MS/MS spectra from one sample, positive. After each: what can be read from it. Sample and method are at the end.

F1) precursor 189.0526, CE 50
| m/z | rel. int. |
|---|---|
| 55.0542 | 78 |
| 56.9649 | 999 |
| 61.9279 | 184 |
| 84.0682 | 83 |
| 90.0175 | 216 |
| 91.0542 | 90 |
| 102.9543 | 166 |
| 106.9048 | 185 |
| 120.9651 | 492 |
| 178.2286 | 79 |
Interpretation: Reads as inorganic or metal-containing ion.

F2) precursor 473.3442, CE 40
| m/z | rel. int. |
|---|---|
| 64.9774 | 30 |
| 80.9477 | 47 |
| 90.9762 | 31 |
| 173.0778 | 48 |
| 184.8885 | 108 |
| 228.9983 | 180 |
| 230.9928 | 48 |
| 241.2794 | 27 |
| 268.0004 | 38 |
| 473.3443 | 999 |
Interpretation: Ion formula probably C24H50NaO7+. This ion alone may not settle the call.

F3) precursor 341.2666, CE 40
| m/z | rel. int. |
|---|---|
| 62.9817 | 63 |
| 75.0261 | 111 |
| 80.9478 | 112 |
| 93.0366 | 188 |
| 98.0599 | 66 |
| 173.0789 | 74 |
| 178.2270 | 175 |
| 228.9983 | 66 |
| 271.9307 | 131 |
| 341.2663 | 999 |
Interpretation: Small ions: 98.0599 C5H8NO+. No formula scored well. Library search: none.

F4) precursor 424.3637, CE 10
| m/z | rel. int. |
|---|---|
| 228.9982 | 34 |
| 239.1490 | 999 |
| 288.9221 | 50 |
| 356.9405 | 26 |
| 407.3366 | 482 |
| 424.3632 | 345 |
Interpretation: [M+NH4]+ of C22H46O6; probably Laureth-5, CCCCCCCCCCCCOCCOCCOCCOCCOCCO or a near isomer. Likely class: Organooxygen compounds.
Chance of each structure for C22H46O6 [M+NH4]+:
  Laureth-5, CCCCCCCCCCCCOCCOCCOCCOCCOCCO, p=76%
  CCCCCCCCCCC(C)OCCOCCOCCOCCOCCO, p=4%
  something else, p=20%
Assigned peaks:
  424.3632 = C22H50NO6+ (precursor)
  407.3366 = C22H47O6+ (loss of NH3)
  239.1490 = C10H23O6+

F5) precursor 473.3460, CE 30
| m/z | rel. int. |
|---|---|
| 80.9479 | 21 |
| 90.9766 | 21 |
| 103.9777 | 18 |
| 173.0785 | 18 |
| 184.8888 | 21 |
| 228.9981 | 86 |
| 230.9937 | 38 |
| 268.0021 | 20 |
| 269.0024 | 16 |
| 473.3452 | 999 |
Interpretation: Ion formula probably C24H50NaO7+. This ion alone may not settle the call.

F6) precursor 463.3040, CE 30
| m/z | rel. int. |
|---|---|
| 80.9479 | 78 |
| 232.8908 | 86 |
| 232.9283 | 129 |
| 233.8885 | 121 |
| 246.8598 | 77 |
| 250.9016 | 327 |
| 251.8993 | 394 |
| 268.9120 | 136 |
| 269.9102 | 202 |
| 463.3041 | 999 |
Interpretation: The ion is C25H44NaO6+. This ion alone may not settle the call. Much of the strong signal is not assigned to this ion.

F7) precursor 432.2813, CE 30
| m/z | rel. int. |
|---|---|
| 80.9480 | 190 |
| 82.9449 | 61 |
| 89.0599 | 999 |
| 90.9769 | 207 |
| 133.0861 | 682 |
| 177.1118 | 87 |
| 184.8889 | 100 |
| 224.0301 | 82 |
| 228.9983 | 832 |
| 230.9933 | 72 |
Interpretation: Likely Nonaethylene glycol, OCCOCCOCCOCCOCCOCCOCCOCCOCCO (C18H38O10, [M+NH4]+). Likely class: Organooxygen compounds.
Chance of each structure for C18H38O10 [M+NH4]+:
  Nonaethylene glycol, OCCOCCOCCOCCOCCOCCOCCOCCOCCO, p=74%
  something else, p=26%
Assigned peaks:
  177.1118 = C8H17O4+
  133.0861 = C6H13O3+
  89.0599 = C4H9O2+

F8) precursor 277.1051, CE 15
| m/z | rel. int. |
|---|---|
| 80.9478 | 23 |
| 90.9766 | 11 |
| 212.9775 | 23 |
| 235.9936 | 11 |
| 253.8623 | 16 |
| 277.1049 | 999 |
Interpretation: Reads as inorganic or metal-containing ion. A better scan would help confirm this.

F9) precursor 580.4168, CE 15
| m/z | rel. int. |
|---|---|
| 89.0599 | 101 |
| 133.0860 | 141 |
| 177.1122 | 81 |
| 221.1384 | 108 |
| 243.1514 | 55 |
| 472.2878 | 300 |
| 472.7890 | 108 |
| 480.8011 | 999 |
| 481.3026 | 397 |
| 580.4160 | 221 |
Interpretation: Small ions: 133.0860 C6H13O3+, 89.0599 C4H9O2+. No formula scored well. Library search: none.

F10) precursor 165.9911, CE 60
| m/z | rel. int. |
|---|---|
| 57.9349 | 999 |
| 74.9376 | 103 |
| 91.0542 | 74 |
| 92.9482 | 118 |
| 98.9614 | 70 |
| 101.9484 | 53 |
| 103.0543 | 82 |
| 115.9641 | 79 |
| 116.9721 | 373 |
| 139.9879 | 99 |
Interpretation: Reads as inorganic or metal-containing ion.

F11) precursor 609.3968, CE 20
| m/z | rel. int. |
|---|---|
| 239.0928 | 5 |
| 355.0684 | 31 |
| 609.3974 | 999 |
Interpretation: Reads as siloxane background ion.

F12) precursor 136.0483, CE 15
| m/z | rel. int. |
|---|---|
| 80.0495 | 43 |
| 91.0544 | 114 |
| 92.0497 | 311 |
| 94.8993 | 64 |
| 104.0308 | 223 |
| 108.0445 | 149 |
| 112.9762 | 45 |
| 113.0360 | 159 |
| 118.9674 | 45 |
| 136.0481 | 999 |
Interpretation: No formula scored well. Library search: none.

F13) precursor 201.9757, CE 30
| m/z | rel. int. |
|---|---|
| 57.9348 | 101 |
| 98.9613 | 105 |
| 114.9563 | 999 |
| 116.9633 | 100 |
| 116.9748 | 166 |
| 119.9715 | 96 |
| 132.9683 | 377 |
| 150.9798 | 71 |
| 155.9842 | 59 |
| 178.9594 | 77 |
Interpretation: Reads as inorganic or metal-containing ion.

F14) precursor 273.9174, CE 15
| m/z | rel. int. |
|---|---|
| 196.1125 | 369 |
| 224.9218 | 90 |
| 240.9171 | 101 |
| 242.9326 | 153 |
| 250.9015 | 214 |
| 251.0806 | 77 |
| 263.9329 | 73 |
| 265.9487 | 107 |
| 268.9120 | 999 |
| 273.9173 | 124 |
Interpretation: Reads as inorganic or metal-containing ion.

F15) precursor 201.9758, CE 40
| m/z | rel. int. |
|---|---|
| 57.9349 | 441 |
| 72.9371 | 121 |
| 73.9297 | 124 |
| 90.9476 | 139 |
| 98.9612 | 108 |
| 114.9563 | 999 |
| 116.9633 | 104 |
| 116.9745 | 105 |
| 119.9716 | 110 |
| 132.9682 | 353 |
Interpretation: Reads as inorganic or metal-containing ion.

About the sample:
Study organism: Homo sapiens
Data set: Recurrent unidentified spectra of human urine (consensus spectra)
